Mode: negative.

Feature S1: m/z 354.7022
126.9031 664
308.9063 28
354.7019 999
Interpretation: Likely inorganic or metal-containing ion. A better scan would help confirm this. Elutes at 1072 s. Collision energy 25.

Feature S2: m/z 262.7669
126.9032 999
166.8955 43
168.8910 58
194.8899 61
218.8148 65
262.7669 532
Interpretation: Likely inorganic or metal-containing ion. Elutes at 1072 s. Collision energy 25.

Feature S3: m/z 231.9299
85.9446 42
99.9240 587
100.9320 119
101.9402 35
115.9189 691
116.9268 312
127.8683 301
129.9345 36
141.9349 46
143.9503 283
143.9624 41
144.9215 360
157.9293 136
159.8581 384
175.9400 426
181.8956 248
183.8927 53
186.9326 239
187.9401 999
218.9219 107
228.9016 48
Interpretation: Likely inorganic or metal-containing ion. Elutes at 1072 s. Collision energy 25.

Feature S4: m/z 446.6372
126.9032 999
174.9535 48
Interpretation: Likely inorganic or metal-containing ion. Elutes at 1069 s. Collision energy 25.

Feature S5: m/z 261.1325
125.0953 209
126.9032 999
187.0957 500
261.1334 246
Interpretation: Tentative composition C12H21O6-. A better scan would help confirm this. The spectrum may be mixed. Elutes at 1072 s. Collision energy 25.

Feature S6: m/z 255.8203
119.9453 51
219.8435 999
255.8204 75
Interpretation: Likely inorganic or metal-containing ion. Elutes at 1072 s. Collision energy 25.

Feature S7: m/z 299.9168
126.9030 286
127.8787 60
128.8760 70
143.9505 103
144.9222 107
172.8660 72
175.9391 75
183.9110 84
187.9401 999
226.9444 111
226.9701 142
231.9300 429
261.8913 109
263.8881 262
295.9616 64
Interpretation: Likely inorganic or metal-containing ion. Elutes at 1070 s. Collision energy 25.

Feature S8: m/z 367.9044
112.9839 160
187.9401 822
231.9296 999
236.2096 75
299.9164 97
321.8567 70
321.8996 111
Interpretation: Likely inorganic or metal-containing ion. Elutes at 1071 s. Collision energy 25.

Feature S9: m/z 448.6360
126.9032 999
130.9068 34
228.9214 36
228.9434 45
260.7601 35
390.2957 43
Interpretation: Likely inorganic or metal-containing ion. Elutes at 1071 s. Collision energy 25.

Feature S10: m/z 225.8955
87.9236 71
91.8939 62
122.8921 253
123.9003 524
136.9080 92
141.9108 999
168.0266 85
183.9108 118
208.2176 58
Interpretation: Likely inorganic or metal-containing ion. Elutes at 1070 s. Collision energy 25.

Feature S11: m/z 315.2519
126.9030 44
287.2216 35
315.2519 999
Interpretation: Ion formula C18H35O4-; adduct and structure open. A better scan would help confirm this. Elutes at 1070 s. Collision energy 25.

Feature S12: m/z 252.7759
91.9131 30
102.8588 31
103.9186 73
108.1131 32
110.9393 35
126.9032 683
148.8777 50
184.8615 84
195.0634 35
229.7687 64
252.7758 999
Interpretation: Likely inorganic or metal-containing ion. Elutes at 1070 s. Collision energy 25.

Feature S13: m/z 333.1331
112.9837 34
265.1459 999 C12H25O4S-
Interpretation: [M-H+HCOONa]- of C12H26O4S; a weak lead is Dodecyl sulfate, CCCCCCCCCCCCOS(=O)(=O)O or something close to it. This ion alone may not settle the call. Elutes at 1073 s. Collision energy 25.

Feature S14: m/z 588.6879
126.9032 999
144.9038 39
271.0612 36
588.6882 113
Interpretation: Likely inorganic or metal-containing ion. A better scan would help confirm this. Elutes at 1070 s. Collision energy 25.

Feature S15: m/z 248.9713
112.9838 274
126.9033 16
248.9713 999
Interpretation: Likely inorganic or metal-containing ion. Elutes at 1071 s. Collision energy 25.

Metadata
Sample origin: Mus musculus
Acquired on: Thermo Q Exactive Plus Orbitrap
Preparation in this study: Liver lipids extracted by MTBE/methanol/water, dried under nitrogen; reversed-phase C18 UPLC; Q Exactive Plus, positive and negative ESI, MS1 200-1800, HCD MS2; LipidSearch identification.
Sample: genotype: LBP overexpression knock-in (LBP KI/KI); method: negative mode, reversed phase C18; time: 16 weeks; material: liver; treatment: high-fat diet
Project: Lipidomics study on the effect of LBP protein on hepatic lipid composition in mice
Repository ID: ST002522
